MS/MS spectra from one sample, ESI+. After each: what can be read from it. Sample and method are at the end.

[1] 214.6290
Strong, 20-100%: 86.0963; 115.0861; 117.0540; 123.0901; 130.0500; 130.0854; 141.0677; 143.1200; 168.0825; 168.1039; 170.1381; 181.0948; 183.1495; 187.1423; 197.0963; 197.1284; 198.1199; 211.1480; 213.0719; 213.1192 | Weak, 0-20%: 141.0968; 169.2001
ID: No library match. Formula: undetermined. Elutes at 1.2 min.

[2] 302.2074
Strong, 20-100%: 185.1656 [C10H21N2O+]; 187.1082 [C8H15N2O3+]; 189.1228 [C8H17N2O3+]; 213.1601 [C11H21N2O2+]; 245.1276; 302.2092 [C14H28N3O4+ precursor] | Weak, 0-20%: 86.0940; 128.1053 [C7H14NO+]; 159.1121 [C7H15N2O2+]; 172.1114 [C12H14N+]; 173.0535 [C6H9N2O4+]; 173.0948 [C12H13O+]; 186.1670; 199.1760; 203.1353; 205.0972; 214.1624; 217.1370; 227.1669; 258.1515
ID: Best ion formula, uncertain: C14H28N3O4+. Elutes at 1.0 min.

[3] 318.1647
Strong, 20-100%: 86.0979 [C5H12N+]; 132.1007 [C6H14NO2+]; 159.0771 [C6H11N2O3+]; 170.0503; 187.0704 [C7H11N2O4+]; 188.0755; 189.1233 [C8H17N2O3+]; 201.1211 [C9H17N2O3+]; 217.1375; 229.1171 [C10H17N2O4+]; 245.1278; 254.1495 [C12H20N3O3+]; 300.1570 [C13H22N3O5+]; 316.1783; 318.1630 [C13H24N3O6+ precursor] | Weak, 0-20%: 104.0415; 104.0539; 116.0717 [C5H10NO2+]; 147.1137 [C6H15N2O2+]; 181.0991; 212.1547; 255.1369
ID: Best ion formula, uncertain: C13H24N3O6+. This scan alone may not settle the call. Elutes at 1.1 min.
Structure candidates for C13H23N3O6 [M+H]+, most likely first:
- 0.11 Glu-Gly-Ile, CCC(C)C(NC(=O)CNC(=O)C(N)CCC(=O)O)C(=O)O
- 0.03 Glu-Gly-Leu, CC(C)CC(NC(=O)CNC(=O)C(N)CCC(=O)O)C(=O)O
- 0.86 not listed

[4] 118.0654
Strong, 20-100%: 118.0657 [C8H8N+ precursor] | Weak, 0-20%: 89.9455; 91.0536 [C7H7+]
ID: The ion is C8H8N+. This scan alone may not settle the call. Elutes at 1.2 min.

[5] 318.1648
Strong, 20-100%: 86.0957 [C5H12N+]; 132.1005 [C6H14NO2+]; 159.0754 [C6H11N2O3+]; 173.1329; 187.0714 [C7H11N2O4+]; 189.1219 [C8H17N2O3+]; 201.1242 [C9H17N2O3+]; 217.1382; 245.1366 [C12H21O5+]; 255.1399; 300.1555 [C13H22N3O5+] | Weak, 0-20%: 104.0541; 169.0650 [C12H9O+]; 183.1128 [C9H15N2O2+]; 188.0656 [C6H10N3O4+]; 205.0963 [C11H13N2O2+]; 215.1272 [C11H19O4+]; 229.1113; 245.1086; 254.1478 [C12H20N3O3+]; 272.1670; 316.1173
ID: Best ion formula, uncertain: C13H24N3O6+. This scan alone may not settle the call. Elutes at 1.2 min.
Structure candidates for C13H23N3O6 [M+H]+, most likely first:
- 0.09 Glu-Gly-Ile, CCC(C)C(NC(=O)CNC(=O)C(N)CCC(=O)O)C(=O)O
- 0.03 Glu-Gly-Leu, CC(C)CC(NC(=O)CNC(=O)C(N)CCC(=O)O)C(=O)O
- 0.88 not listed

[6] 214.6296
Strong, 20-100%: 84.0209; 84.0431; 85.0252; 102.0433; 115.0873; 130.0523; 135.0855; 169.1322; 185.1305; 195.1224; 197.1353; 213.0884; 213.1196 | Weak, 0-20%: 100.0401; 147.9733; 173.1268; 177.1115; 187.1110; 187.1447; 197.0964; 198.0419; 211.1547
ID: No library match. Formula: undetermined. Elutes at 1.2 min.

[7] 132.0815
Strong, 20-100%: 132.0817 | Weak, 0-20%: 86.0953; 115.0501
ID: The ion is C9H10N+. This scan alone may not settle the call. Elutes at 1.1 min.

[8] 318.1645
Strong, 20-100%: 132.1003 [C6H14NO2+]; 159.0799 [C11H11O+]; 187.0704 [C7H11N2O4+]; 201.1245 [C9H17N2O3+]; 217.1368; 229.1174 [C10H17N2O4+]; 245.1329; 316.1797; 318.1689 [C13H24N3O6+ precursor] | Weak, 0-20%: 86.0949 [C5H12N+]; 101.0735; 116.0681; 172.1144; 173.1309; 174.1259 [C12H16N+]; 175.1155; 188.0653 [C6H10N3O4+]; 189.1259; 203.0747; 203.1360; 243.0960 [C10H15N2O5+]; 300.1445
ID: Best ion formula, uncertain: C13H24N3O6+. This scan alone may not settle the call. Elutes at 1.2 min.
Structure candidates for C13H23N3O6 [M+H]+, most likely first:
- 0.11 Glu-Gly-Ile, CCC(C)C(NC(=O)CNC(=O)C(N)CCC(=O)O)C(=O)O
- 0.03 Glu-Gly-Leu, CC(C)CC(NC(=O)CNC(=O)C(N)CCC(=O)O)C(=O)O
- 0.86 not listed

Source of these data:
Species: Staphylococcus hominis
Mass spectrometer: maXis
Material: bacterial culture supernatant extract
Medium: Tryptic Soy Broth
Setting: healthy human skin isolate
Extract: methanol
Study: Staphylococcus healthy skin isolates
